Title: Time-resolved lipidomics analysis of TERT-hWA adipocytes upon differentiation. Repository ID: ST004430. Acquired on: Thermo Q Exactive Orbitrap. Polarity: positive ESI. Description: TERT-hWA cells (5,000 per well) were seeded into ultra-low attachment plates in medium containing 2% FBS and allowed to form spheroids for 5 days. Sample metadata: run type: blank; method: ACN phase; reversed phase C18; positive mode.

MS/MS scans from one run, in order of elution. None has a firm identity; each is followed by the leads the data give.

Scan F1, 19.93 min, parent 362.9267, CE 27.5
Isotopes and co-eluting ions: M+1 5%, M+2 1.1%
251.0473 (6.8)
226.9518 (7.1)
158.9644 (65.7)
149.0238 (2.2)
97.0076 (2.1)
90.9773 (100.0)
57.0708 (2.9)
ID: Probably not a sample metabolite as such: salt cluster ion, C5H5O10Na6+. Confidence 0.94.

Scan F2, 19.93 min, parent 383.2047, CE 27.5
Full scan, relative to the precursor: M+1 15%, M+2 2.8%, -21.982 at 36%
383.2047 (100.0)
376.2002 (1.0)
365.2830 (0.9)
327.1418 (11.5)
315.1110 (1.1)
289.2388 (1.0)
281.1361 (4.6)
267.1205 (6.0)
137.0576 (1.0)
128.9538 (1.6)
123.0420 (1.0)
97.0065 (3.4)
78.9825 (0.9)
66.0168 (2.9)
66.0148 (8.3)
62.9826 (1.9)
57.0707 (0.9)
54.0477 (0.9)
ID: Likely Tributyl citrate, CCCCOC(=O)CC(O)(CC(=O)OCCCC)C(=O)OCCCC (C18H32O7, [M+Na]+). Likely class: Carboxylic acids and derivatives. This scan alone may not settle the call. Confidence 0.79.
Candidates for C18H32O7 [M+Na]+, with the chance of each: Tributyl citrate, CCCCOC(=O)CC(O)(CC(=O)OCCCC)C(=O)OCCCC, p=79%; tris(2-methylpropyl) 2-hydroxypropane-1,2,3-tricarboxylate, CC(C)COC(=O)CC(O)(CC(=O)OCC(C)C)C(=O)OCC(C)C, p=6%; not listed, p=15%
Peak formulas, by exact mass: 57.0707 C4H9+ from *CCCC; 123.0420 C5H8NaO2+; 137.0576 C6H10NaO2+; 267.1205 C12H20NaO5+; 281.1361 C13H22NaO5+; 327.1418 C14H24NaO7+ (loss of C4H8); 383.2047 precursor

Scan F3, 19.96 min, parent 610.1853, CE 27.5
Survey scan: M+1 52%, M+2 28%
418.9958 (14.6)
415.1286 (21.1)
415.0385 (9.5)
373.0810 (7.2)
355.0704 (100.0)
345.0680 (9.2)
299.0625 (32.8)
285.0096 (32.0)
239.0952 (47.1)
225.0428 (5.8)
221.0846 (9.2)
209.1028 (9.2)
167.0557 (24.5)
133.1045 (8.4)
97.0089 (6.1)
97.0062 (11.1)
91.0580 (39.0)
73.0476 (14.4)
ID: Reads as siloxane background ion. Confidence 0.95.
